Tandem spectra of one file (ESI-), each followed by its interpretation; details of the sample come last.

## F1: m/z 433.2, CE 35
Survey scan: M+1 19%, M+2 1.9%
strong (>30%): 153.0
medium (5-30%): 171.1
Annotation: Best ion formula, uncertain: C21H38O7P-. This scan alone may not settle the call. Eluted at 35.3 min.

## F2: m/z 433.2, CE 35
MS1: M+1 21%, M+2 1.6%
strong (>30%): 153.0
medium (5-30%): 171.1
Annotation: Tentatively the lipid LPA 18:2 (C21H39O7P, [M-H]-). This scan alone may not settle the call. (p = 0.67). Eluted at 35.4 min.

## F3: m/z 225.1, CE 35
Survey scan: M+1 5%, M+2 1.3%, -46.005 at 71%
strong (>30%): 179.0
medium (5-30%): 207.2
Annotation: Best ion formula, uncertain: C7H13O8-. This scan alone may not settle the call. Eluted at 34.1 min.

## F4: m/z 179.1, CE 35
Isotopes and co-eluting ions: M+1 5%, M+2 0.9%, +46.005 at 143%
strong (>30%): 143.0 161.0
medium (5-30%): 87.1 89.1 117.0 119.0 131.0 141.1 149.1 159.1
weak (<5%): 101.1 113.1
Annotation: Best ion formula, uncertain: C6H11O6-. This ion alone may not settle the call. Eluted at 35.1 min.

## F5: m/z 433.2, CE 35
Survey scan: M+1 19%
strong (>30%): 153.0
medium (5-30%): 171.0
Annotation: Tentatively the lipid LPA 18:2 (C21H39O7P, [M-H]-). This scan alone may not settle the call. (p = 0.67). Eluted at 35.7 min.

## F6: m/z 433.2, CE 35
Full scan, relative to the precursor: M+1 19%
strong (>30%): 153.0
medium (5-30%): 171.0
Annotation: Best ion formula, uncertain: C21H38O7P-. This scan alone may not settle the call. Eluted at 35.1 min.

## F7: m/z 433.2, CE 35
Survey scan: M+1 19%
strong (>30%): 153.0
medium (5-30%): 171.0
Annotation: Best ion formula, uncertain: C21H38O7P-. Eluted at 35.5 min.

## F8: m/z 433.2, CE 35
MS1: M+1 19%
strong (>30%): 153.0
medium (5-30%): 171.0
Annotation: Best ion formula, uncertain: C21H38O7P-. This scan alone may not settle the call. Eluted at 35.5 min.

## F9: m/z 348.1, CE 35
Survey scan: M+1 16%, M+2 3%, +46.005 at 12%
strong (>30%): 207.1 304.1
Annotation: [M-H]- of C16H19N3O4S; a weak lead is Ampicillin, CC1(C)SC2C(NC(=O)C(N)c3ccccc3)C(=O)N2C1C(=O)O or something close to it. This scan alone may not settle the call. (p = 0.68). Eluted at 34.9 min.
Chance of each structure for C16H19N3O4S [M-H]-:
Ampicillin, CC1(C)SC2C(NC(=O)C(N)c3ccccc3)C(=O)N2C1C(=O)O (68%)
Penicillin T, CC1(C)SC2C(NC(=O)Cc3ccc(N)cc3)C(=O)N2C1C(=O)O (3%)
not listed (29%)

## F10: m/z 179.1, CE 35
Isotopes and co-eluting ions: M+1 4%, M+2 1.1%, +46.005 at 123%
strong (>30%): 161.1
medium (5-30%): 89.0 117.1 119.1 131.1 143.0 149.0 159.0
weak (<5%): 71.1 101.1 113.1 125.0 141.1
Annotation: Best ion formula, uncertain: C6H11O6-. This ion alone may not settle the call. Eluted at 35.1 min.

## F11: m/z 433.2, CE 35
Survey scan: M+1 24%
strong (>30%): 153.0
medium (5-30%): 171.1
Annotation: Best ion formula, uncertain: C21H38O7P-. This scan alone may not settle the call. Eluted at 35.1 min.

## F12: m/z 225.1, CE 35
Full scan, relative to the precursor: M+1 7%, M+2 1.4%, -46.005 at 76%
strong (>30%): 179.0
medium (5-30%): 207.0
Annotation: Best ion formula, uncertain: C7H13O8-. This scan alone may not settle the call. Eluted at 34.0 min.

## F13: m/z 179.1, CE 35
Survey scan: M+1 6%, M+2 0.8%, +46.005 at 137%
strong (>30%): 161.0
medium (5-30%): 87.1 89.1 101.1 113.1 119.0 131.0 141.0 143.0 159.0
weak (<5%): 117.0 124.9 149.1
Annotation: Best ion formula, uncertain: C6H11O6-. This ion alone may not settle the call. Eluted at 35.2 min.

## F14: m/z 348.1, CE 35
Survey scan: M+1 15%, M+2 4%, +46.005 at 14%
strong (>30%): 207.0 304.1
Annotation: [M-H]- of C16H19N3O4S; a weak lead is Ampicillin, CC1(C)SC2C(NC(=O)C(N)c3ccccc3)C(=O)N2C1C(=O)O or something close to it. This scan alone may not settle the call. (p = 0.56). Eluted at 34.5 min.
Chance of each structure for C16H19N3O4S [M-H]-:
Ampicillin, CC1(C)SC2C(NC(=O)C(N)c3ccccc3)C(=O)N2C1C(=O)O (56%)
CC1(C)SC2CN(NC(=O)Cc3ccccc3)C(=O)N2C1C(=O)O (6%)
Penicillin T, CC1(C)SC2C(NC(=O)Cc3ccc(N)cc3)C(=O)N2C1C(=O)O (6%)
cephradine, CC1=C(C(=O)O)N2C(=O)C(NC(=O)C(N)C3=CCC=CC3)C2SC1 (4%)
not listed (28%)

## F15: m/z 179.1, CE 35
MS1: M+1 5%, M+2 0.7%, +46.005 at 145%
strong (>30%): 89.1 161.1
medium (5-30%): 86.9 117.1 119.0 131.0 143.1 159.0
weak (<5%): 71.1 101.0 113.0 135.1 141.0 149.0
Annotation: Best ion formula, uncertain: C6H11O6-. This ion alone may not settle the call. Eluted at 35.0 min.

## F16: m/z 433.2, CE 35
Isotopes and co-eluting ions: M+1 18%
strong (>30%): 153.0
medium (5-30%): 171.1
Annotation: Best ion formula, uncertain: C21H38O7P-. This scan alone may not settle the call. Eluted at 35.1 min.

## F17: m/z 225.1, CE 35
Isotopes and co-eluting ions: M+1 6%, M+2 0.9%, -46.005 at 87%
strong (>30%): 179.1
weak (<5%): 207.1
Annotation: Best ion formula, uncertain: C7H13O8-. This scan alone may not settle the call. Eluted at 35.6 min.

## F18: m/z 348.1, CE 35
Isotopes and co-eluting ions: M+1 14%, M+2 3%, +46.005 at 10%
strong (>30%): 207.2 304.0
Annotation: Best ion formula, uncertain: C16H18N3O4S-. This scan alone may not settle the call. Eluted at 35.7 min.

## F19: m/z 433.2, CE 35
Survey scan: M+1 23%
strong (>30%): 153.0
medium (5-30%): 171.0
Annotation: Best ion formula, uncertain: C21H38O7P-. This scan alone may not settle the call. Eluted at 35.3 min.

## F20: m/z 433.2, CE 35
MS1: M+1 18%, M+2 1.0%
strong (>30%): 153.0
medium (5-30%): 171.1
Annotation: Best ion formula, uncertain: C21H38O7P-. This scan alone may not settle the call. Eluted at 35.2 min.

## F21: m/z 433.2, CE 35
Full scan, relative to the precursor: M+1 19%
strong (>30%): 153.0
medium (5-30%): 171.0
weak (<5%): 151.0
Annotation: Tentatively the lipid LPA 18:2 (C21H39O7P, [M-H]-). This scan alone may not settle the call. (p = 0.67). Eluted at 35.1 min.

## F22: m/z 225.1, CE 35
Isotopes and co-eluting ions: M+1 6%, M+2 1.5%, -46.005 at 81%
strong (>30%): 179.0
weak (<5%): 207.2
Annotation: Best ion formula, uncertain: C7H13O8-. This scan alone may not settle the call. (p = 0.88). Eluted at 35.0 min.

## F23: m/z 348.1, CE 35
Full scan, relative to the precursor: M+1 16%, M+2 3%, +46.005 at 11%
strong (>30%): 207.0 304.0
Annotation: [M-H]- of C16H19N3O4S; a weak lead is Ampicillin, CC1(C)SC2C(NC(=O)C(N)c3ccccc3)C(=O)N2C1C(=O)O or something close to it. This scan alone may not settle the call. (p = 0.56). Eluted at 34.3 min.
Chance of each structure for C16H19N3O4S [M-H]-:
Ampicillin, CC1(C)SC2C(NC(=O)C(N)c3ccccc3)C(=O)N2C1C(=O)O (56%)
CC1(C)SC2CN(NC(=O)Cc3ccccc3)C(=O)N2C1C(=O)O (6%)
Penicillin T, CC1(C)SC2C(NC(=O)Cc3ccc(N)cc3)C(=O)N2C1C(=O)O (6%)
cephradine, CC1=C(C(=O)O)N2C(=O)C(NC(=O)C(N)C3=CCC=CC3)C2SC1 (4%)
not listed (28%)

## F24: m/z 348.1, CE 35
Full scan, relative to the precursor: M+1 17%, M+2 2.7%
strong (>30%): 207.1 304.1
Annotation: [M-H]- of C16H19N3O4S; a weak lead is Ampicillin, CC1(C)SC2C(NC(=O)C(N)c3ccccc3)C(=O)N2C1C(=O)O or something close to it. (p = 0.60). Eluted at 35.7 min.
Chance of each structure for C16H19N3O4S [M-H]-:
Ampicillin, CC1(C)SC2C(NC(=O)C(N)c3ccccc3)C(=O)N2C1C(=O)O (60%)
CC1(C)SC2CN(NC(=O)Cc3ccccc3)C(=O)N2C1C(=O)O (3%)
CC1(C(=O)O)CSC2C(NC(=O)C(N)c3ccccc3)C(=O)N2C1 (3%)
not listed (34%)

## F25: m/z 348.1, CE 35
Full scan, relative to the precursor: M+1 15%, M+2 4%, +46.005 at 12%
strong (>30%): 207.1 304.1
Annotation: [M-H]- of C16H19N3O4S; a weak lead is Ampicillin, CC1(C)SC2C(NC(=O)C(N)c3ccccc3)C(=O)N2C1C(=O)O or something close to it. This scan alone may not settle the call. (p = 0.56). Eluted at 34.6 min.
Chance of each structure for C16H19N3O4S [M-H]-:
Ampicillin, CC1(C)SC2C(NC(=O)C(N)c3ccccc3)C(=O)N2C1C(=O)O (56%)
CC1(C)SC2CN(NC(=O)Cc3ccccc3)C(=O)N2C1C(=O)O (6%)
Penicillin T, CC1(C)SC2C(NC(=O)Cc3ccc(N)cc3)C(=O)N2C1C(=O)O (6%)
cephradine, CC1=C(C(=O)O)N2C(=O)C(NC(=O)C(N)C3=CCC=CC3)C2SC1 (4%)
not listed (28%)

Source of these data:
Listed for the study as a whole: Jatropha curcas, blank sample
MS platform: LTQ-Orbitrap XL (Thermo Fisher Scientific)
This injection: tissue: fruit; dev stage: stage 2; isolate: KDRI2022_SE15_JC0002
Dataset: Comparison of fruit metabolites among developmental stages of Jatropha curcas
